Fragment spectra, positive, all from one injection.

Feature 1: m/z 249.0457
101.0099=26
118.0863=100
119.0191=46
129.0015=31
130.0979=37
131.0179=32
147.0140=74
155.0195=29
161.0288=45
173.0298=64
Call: No confident match or formula. Retention 16 s.

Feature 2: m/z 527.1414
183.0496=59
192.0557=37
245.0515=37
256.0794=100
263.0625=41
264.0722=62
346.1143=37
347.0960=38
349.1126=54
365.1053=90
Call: Possibly a dimer of the ion at 264.0722. Tentative formulas, best first: C20H29N2NaO11P+ (score 0.09, explains 100%). Retention 16 s.

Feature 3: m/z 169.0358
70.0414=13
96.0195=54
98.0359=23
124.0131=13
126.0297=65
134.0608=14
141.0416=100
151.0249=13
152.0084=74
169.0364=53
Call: [M+H]+ of C5H4N4O3, probably Uric acid, O=c1[nH]c(=O)c2[nH]c(O)nc2[nH]1. Class: Imidazopyrimidines. (p = 0.84). Retention 20 s.
Peak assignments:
- m/z 96.0195 C3H2N3O+ (loss of C2H3NO2)
- m/z 98.0359 C3H4N3O+ (loss of C2HNO2)
- m/z 126.0297 C4H4N3O2+ (loss of HNCO)
- m/z 141.0416 C4H5N4O2+ (loss of CO)
- m/z 151.0249 C5H3N4O2+ (loss of H2O)
- m/z 169.0364 precursor
Chance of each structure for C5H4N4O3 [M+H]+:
- 0.84 Uric acid, O=c1[nH]c(=O)c2[nH]c(O)nc2[nH]1
- 0.04 2,4-dihydro-1H-pyrazolo[4,3-d]pyrimidine-3,5,7-trione, O=c1[nH]c(=O)c2[nH][nH]c(=O)c2[nH]1
- 0.12 other

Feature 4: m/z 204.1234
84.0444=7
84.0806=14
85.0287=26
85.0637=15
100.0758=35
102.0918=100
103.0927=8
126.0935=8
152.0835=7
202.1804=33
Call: Ion formula C9H18NO4+; adduct and structure open. This scan alone may not settle the call. (p = 0.97). Retention 21 s.
Peak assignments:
- m/z 84.0444 C4H6NO+
- m/z 84.0806 C5H10N+
- m/z 85.0287 C4H5O2+
- m/z 100.0758 C5H10NO+
- m/z 102.0918 C5H12NO+

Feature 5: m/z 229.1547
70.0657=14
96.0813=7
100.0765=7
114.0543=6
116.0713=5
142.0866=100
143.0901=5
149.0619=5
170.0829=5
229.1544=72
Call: Tentatively Tmap, CC(C(=O)N1CCCC1C(=O)[O-])[N+](C)(C)C (C11H21N2O3, [M]+). (p = 0.66). Retention 22 s.
Peak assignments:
- m/z 70.0657 C4H8N+
- m/z 96.0813 C6H10N+
- m/z 100.0765 C5H10NO+
- m/z 114.0543 C5H8NO2+
- m/z 116.0713 C5H10NO2+
- m/z 142.0866 C7H12NO2+ (loss of C4H9NO)
- m/z 229.1544 precursor
Chance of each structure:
- 0.66 Tmap, CC(C(=O)N1CCCC1C(=O)[O-])[N+](C)(C)C as [M]+
- 0.03 C[N+](C)(C)CCC(=O)N1CCCC1C(=O)O as [M]+ (in silico)
- 0.31 other

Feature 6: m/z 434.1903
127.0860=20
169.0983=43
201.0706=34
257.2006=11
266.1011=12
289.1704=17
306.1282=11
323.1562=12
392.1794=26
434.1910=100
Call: C17H32N5O4S2+; most likely C17H31N5O4S2 as [M+H]+. No structure assigned. (p = 0.82). Retention 28 s.
Peak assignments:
- m/z 127.0860 C6H11N2O+
- m/z 289.1704 C12H25N4O2S+
- m/z 306.1282 C15H20N3O2S+
- m/z 323.1562 C12H27N4O2S2+
- m/z 392.1794 C15H30N5O3S2+ (loss of C2H2O)
- m/z 434.1910 precursor

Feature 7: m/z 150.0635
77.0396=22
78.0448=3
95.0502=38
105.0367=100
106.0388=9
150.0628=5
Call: Best ion formula, uncertain: C9H9O2+. What was isolated is the M+1 isotope of that ion. Retention 40 s.

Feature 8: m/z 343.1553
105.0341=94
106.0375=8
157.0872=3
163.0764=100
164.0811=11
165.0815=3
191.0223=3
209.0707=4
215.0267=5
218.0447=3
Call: Tentatively Di(propylene glycol) dibenzoate, CC(COCC(C)OC(=O)c1ccccc1)OC(=O)c1ccccc1 (C20H22O5, [M+H]+). (p = 0.60). Retention 42 s.
Peak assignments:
- m/z 105.0341 C7H5O+
- m/z 163.0764 C10H11O2+
Chance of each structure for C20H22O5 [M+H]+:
- 0.60 Di(propylene glycol) dibenzoate, CC(COCC(C)OC(=O)c1ccccc1)OC(=O)c1ccccc1
- 0.11 2-(2-benzoyloxypropoxy)propyl benzoate, CC(COC(=O)c1ccccc1)OCC(C)OC(=O)c1ccccc1
- 0.10 3-(3-benzoyloxypropoxy)propyl benzoate, O=C(OCCCOCCCOC(=O)c1ccccc1)c1ccccc1
- 0.09 2-(1-benzoyloxypropan-2-yloxy)propyl benzoate, CC(COC(=O)c1ccccc1)OC(C)COC(=O)c1ccccc1
- 0.10 other

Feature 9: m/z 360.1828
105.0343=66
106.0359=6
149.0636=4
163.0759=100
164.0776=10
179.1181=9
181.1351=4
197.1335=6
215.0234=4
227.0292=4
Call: Tentatively Di(propylene glycol) dibenzoate, CC(COCC(C)OC(=O)c1ccccc1)OC(=O)c1ccccc1 (C20H22O5, [M+NH4]+). (p = 0.62). Retention 43 s.
Peak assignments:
- m/z 105.0343 C7H5O+
- m/z 163.0759 C10H11O2+
- m/z 197.1335 C15H17+
Chance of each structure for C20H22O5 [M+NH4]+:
- 0.62 Di(propylene glycol) dibenzoate, CC(COCC(C)OC(=O)c1ccccc1)OC(=O)c1ccccc1
- 0.14 2-(2-benzoyloxypropoxy)propyl benzoate, CC(COC(=O)c1ccccc1)OCC(C)OC(=O)c1ccccc1
- 0.06 2-(1-benzoyloxypropan-2-yloxy)propyl benzoate, CC(COC(=O)c1ccccc1)OC(C)COC(=O)c1ccccc1
- 0.04 3-(3-benzoyloxypropoxy)propyl benzoate, O=C(OCCCOCCCOC(=O)c1ccccc1)c1ccccc1
- 0.14 other

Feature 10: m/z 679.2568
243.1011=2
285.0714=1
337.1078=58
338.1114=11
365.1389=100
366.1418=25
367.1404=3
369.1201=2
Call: Tentative formulas, best first: C31H44NaO15+ (score 0.16, explains 100%). Retention 52 s.

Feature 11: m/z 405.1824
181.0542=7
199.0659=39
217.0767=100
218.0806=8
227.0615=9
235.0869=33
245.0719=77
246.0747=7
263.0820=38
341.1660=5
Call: Tentative formulas, best first: C21H26FN2O5+ (score 0.10, explains 93%). Retention 62 s.

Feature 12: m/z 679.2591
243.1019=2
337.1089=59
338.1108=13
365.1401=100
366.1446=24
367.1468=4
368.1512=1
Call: Tentative formulas, best first: C33H43O15+ (score 0.75, explains 96%). If right, neutral C33H42O15, [M+H]+. Under C33H43O15+: assigned ions: 365.1401 C22H21O5+, 337.1089 C20H17O5+. Retention 84 s.

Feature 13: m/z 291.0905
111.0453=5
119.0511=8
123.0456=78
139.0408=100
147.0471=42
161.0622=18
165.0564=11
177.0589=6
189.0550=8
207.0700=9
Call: Tentative formulas, best first: C13H15N4O2S+ (score 0.12, explains 84%). Retention 99 s.

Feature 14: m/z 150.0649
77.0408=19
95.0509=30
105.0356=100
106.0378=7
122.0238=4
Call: C7H8N3O+; most likely C7H7N3O as [M+H]+. No structure assigned. Some main peaks are unassigned, so the spectrum may be mixed. Retention 105 s.

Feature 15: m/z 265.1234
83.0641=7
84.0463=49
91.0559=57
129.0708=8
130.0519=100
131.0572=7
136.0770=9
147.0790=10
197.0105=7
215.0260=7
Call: By mass alone: 129.0708 C10H9+. Retention 113 s.

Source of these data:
Source: Homo sapiens
Acquired on: maXis
Preparation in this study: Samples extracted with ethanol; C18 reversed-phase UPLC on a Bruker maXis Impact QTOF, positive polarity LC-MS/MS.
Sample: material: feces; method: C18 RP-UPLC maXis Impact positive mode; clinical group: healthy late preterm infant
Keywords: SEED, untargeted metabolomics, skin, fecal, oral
